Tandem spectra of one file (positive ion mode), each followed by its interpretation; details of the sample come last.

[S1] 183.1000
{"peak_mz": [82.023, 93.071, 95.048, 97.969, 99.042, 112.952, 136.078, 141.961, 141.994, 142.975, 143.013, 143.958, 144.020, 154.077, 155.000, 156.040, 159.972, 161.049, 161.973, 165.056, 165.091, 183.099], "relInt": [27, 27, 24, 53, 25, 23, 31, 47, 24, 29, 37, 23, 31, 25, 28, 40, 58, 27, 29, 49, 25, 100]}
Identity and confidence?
Ion formula probably C10H15O3+. This scan alone may not settle the call. Some main peaks are unassigned, so the spectrum may be mixed. Eluted at 53 s.

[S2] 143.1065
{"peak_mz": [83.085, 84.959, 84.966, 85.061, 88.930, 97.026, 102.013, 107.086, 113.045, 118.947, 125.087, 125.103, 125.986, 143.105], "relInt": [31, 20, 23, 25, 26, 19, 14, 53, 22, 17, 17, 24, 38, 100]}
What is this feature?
Composition C8H15O2+; not identified further. Eluted at 61 s.

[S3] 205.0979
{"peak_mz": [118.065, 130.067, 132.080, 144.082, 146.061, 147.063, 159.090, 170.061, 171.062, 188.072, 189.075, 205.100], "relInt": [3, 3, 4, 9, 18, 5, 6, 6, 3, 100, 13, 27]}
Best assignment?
Likely Tryptophan, NC(Cc1c[nH]c2ccccc12)C(=O)O (C11H12N2O2, [M+H]+). Eluted at 83 s.
Annotated peaks: 188.072 C11H10NO2+ loss of NH3; 170.061 C11H8NO+ loss of H2O + NH3; 159.090 C10H11N2+ tryptophan immonium; 146.061 C9H8NO+ loss of C2H5NO; 144.082 C10H10N+ loss of CH3NO2
Candidates for C11H12N2O2 [M+H]+, with the chance of each: Tryptophan, NC(Cc1c[nH]c2ccccc12)C(=O)O: 81%; none of these: 19%

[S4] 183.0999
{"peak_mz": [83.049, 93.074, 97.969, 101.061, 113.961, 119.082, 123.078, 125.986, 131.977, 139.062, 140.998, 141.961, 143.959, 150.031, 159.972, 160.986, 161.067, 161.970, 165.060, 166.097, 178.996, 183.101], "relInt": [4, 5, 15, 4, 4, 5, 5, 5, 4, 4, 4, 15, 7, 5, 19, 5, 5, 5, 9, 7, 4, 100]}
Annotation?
Ion formula probably C10H15O3+. This spectrum alone may not be enough to confirm it. Eluted at 87 s.

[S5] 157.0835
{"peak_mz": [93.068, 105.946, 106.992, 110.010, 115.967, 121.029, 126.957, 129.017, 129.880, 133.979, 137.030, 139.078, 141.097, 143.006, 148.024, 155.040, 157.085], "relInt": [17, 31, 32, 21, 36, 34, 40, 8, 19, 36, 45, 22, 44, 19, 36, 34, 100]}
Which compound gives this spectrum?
Ion formula probably C8H13O3+. This scan alone may not settle the call. Some main peaks are unassigned, so the spectrum may be mixed. Eluted at 89 s.

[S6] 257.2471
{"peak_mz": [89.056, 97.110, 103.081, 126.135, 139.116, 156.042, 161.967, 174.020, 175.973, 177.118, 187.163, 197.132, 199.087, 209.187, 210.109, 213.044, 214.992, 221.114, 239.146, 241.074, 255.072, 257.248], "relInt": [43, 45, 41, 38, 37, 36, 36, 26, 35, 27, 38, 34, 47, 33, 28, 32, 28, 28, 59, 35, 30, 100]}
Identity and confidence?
Ion formula probably C16H33O2+. This scan alone may not settle the call. Some main peaks are unassigned, so the spectrum may be mixed. Eluted at 107 s.

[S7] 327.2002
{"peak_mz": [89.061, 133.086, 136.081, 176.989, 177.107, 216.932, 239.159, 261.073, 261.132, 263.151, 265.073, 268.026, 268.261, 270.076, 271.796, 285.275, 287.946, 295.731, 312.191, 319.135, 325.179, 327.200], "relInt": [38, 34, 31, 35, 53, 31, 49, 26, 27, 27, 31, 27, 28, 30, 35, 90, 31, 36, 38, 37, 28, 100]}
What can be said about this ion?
Ion formula probably C14H31O8+. Some main peaks are unassigned, so the spectrum may be mixed. Eluted at 115 s.

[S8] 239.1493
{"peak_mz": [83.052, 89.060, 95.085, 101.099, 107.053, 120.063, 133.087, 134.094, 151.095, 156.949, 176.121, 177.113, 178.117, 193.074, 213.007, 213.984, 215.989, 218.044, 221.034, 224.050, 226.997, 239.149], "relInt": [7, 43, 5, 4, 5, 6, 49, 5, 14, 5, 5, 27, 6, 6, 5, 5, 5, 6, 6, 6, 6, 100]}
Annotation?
Likely pentaethylene glycol, OCCOCCOCCOCCOCCO or a close isomer (C10H22O6, [M+H]+). Eluted at 116 s.
Annotated peaks: 239.149 precursor; 177.113 C8H17O4+ loss of C2H6O2; 151.095 C6H15O4+ loss of C4H8O2; 133.087 C6H13O3+; 95.085 C7H11+; 89.060 C4H9O2+
Candidates for C10H22O6 [M+H]+, with the chance of each: pentaethylene glycol, OCCOCCOCCOCCOCCO: 43%; none of these: 57%

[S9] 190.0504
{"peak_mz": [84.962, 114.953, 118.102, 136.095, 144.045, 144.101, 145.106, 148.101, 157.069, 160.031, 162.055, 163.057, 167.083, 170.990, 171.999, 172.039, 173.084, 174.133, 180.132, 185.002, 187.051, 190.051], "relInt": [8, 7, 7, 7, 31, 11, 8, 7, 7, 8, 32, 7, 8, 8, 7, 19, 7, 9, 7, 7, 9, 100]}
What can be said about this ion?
Composition C10H8NO3+; not identified further. Eluted at 120 s.

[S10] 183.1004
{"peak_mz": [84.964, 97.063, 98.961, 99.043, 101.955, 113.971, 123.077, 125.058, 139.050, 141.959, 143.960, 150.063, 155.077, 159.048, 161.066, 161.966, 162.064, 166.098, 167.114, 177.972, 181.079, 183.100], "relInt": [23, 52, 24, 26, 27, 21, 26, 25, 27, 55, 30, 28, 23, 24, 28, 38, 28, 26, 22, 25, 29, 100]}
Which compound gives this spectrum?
Composition C10H15O3+; not identified further. This scan alone may not settle the call. Some main peaks are unassigned, so the spectrum may be mixed. Eluted at 124 s.

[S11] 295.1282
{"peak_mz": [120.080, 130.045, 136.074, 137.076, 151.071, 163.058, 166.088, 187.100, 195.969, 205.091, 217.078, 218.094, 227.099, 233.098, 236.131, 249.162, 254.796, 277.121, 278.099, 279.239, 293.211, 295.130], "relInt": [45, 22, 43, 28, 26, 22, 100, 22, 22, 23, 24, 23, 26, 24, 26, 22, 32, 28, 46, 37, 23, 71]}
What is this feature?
Ion formula probably C14H19N2O5+. This scan alone may not settle the call. Some main peaks are unassigned, so the spectrum may be mixed. Eluted at 127 s.

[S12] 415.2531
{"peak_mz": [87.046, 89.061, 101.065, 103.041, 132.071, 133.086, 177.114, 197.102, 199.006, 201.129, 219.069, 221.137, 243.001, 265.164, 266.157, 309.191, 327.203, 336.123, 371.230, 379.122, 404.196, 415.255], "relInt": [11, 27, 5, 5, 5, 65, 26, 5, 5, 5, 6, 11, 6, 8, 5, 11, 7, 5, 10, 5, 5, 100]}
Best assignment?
Likely Nonaethylene glycol, OCCOCCOCCOCCOCCOCCOCCOCCOCCO (C18H38O10, [M+H]+). Likely class: Organooxygen compounds. Eluted at 143 s.
Annotated peaks: 415.255 precursor; 371.230 C16H35O9+ loss of C2H4O; 327.203 C14H31O8+ (*OCCOCCOCCOCCOCCOCCOCCO); 309.191 C14H29O7+ (*CCOCCOCCOCCOCCOCCOCCO); 265.164 C12H25O6+ (*CCOCCOCCOCCOCCOCCO); 221.137 C10H21O5+ (*CCOCCOCCOCCOCCO); 201.129 C14H17O+; 199.006 C4H7O9+; 197.102 C7H17O6+; 177.114 C8H17O4+ (*CCOCCOCCOCCO); 133.086 C6H13O3+ (*CCOCCOCCO); 89.061 C4H9O2+ (*CCOCCO); 87.046 C4H7O2+
Candidates for C18H38O10 [M+H]+, with the chance of each: Nonaethylene glycol, OCCOCCOCCOCCOCCOCCOCCOCCOCCO: 83%; OCCOCCOCCOCC(COCCO)COCCOCCOCCO: 8%; OCCOCCOCCOCCOCCOCC(O)CCC(CO)(CO)CO: 3%; none of these: 6%

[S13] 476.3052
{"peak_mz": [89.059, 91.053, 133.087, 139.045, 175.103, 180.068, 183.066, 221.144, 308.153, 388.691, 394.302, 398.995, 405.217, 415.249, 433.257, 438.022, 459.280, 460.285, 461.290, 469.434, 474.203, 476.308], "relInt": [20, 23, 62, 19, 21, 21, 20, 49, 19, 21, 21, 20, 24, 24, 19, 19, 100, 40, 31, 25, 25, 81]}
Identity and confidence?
Ion formula probably C20H46NO11+. This scan alone may not settle the call. Eluted at 145 s.

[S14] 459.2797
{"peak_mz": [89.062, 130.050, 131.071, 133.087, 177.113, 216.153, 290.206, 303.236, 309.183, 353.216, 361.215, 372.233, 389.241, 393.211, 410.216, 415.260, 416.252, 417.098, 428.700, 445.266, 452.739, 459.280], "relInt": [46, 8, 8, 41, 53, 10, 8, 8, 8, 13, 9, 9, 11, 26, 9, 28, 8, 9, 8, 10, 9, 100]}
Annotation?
Likely decaethylene glycol, OCCOCCOCCOCCOCCOCCOCCOCCOCCOCCO (C20H42O11, [M+H]+). Eluted at 146 s.

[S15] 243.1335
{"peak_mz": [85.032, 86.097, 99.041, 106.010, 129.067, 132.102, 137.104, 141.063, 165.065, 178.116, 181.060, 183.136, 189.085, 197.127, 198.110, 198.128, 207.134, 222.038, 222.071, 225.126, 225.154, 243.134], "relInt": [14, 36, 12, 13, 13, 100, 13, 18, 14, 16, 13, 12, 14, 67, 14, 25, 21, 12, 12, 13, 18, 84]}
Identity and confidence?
Ion formula probably C11H19N2O4+. Eluted at 148 s.

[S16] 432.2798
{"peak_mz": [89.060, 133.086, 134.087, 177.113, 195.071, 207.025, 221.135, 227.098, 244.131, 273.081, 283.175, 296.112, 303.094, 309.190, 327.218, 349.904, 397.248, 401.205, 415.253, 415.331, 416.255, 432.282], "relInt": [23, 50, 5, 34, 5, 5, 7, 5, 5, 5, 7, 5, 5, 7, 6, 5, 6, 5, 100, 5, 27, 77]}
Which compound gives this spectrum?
Likely Nonaethylene glycol, OCCOCCOCCOCCOCCOCCOCCOCCOCCO (C18H38O10, [M+NH4]+). Eluted at 153 s.
Annotated peaks: 432.282 precursor; 415.253 C18H39O10+ loss of NH3; 283.175 C12H27O7+ (*OCCOCCOCCOCCOCCOCCO); 177.113 C8H17O4+ (*CCOCCOCCOCCO); 133.086 C6H13O3+ (*CCOCCOCCO); 89.060 C4H9O2+ (*CCOCCO)
Candidates for C18H38O10 [M+NH4]+, with the chance of each: Nonaethylene glycol, OCCOCCOCCOCCOCCOCCOCCOCCOCCO: 82%; none of these: 18%

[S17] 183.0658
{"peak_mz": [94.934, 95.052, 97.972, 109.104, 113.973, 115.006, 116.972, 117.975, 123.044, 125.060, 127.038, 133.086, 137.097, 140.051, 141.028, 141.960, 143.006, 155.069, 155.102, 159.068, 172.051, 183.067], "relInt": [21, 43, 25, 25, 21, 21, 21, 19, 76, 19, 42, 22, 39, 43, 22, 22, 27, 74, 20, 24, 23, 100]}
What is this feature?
Ion formula probably C9H11O4+. Some main peaks are unassigned, so the spectrum may be mixed. Eluted at 166 s.

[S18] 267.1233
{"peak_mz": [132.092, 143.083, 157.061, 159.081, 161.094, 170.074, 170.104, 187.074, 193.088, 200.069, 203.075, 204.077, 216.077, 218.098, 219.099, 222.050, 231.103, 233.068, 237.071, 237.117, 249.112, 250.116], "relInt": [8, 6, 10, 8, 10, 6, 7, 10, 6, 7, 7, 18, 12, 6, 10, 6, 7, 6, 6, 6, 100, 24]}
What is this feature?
Ion formula probably C14H19O5+. Eluted at 167 s.
Annotated peaks: 249.112 C14H17O4+ loss of H2O; 231.103 C14H15O3+ loss of 2 H2O; 219.099 C13H15O3+ loss of CH4O2; 187.074 C12H11O2+ loss of C2H8O3; 161.094 C11H13O+; 159.081 C11H11O+
Candidates for C14H18O5 [M+H]+, with the chance of each: 3-methoxyl-botryosphaerone D, CCc1c(OC)cc2c(c1O)C(=O)CC(OC)C2O: 10%; none of these: 90%

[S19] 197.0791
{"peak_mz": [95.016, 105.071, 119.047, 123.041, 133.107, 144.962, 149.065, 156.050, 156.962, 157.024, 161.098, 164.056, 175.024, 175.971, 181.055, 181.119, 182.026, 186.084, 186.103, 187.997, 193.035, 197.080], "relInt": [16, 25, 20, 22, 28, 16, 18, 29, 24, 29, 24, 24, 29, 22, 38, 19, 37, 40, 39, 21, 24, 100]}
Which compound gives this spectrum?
Ion formula probably C10H13O4+. This scan alone may not settle the call. Some main peaks are unassigned, so the spectrum may be mixed. Eluted at 168 s.

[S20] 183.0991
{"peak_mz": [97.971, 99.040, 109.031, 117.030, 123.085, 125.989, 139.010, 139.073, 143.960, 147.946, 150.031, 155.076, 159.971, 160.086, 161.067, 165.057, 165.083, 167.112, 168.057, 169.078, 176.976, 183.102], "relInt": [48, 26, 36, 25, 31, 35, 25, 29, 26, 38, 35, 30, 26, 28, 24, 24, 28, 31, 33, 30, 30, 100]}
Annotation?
Ion formula probably C10H15O3+. This scan alone may not settle the call. Some main peaks are unassigned, so the spectrum may be mixed. Eluted at 169 s.

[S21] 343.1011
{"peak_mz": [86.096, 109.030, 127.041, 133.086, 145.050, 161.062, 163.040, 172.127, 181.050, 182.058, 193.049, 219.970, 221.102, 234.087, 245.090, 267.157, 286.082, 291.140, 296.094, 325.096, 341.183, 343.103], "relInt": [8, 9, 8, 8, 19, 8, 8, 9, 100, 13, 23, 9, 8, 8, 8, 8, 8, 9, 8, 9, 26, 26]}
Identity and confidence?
Ion formula probably C15H19O9+. This scan alone may not settle the call. Eluted at 175 s.
Annotated peaks: 343.103 precursor; 193.049 C10H9O4+; 181.050 C9H9O4+; 163.040 C9H7O3+; 145.050 C6H9O4+; 133.086 C6H13O3+; 109.030 C6H5O2+

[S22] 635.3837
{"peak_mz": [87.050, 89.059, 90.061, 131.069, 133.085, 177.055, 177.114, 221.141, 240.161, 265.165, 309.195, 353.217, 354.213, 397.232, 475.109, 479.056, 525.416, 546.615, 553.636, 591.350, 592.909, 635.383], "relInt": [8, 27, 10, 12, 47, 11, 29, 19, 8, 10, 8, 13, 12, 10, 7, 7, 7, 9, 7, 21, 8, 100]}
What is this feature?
Likely HO-PEG14-OH, OCCOCCOCCOCCOCCOCCOCCOCCOCCOCCOCCOCCOCCOCCO (C28H58O15, [M+H]+). Likely class: Organooxygen compounds. Eluted at 179 s.
Annotated peaks: 635.383 precursor; 353.217 C16H33O8+ (*CCOCCOCCOCCOCCOCCOCCOCCO); 265.165 C12H25O6+ (*CCOCCOCCOCCOCCOCCO); 221.141 C10H21O5+ (*CCOCCOCCOCCOCCO); 177.114 C8H17O4+ (*CCOCCOCCOCCO); 177.055 C10H9O3+; 133.085 C6H13O3+ (*CCOCCOCCO); 131.069 C6H11O3+; 89.059 C4H9O2+ (*CCOCCO)
Candidates for C28H58O15 [M+H]+, with the chance of each: HO-PEG14-OH, OCCOCCOCCOCCOCCOCCOCCOCCOCCOCCOCCOCCOCCOCCO: 83%; none of these: 17%

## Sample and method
Species: Homo sapiens
Acquired on: maXis
Time: 4 months after first collection (Time2)
Material: hand skin swab
Method: maXis Impact, ESI positive
Extract: ethanol-water (1:1)
Title: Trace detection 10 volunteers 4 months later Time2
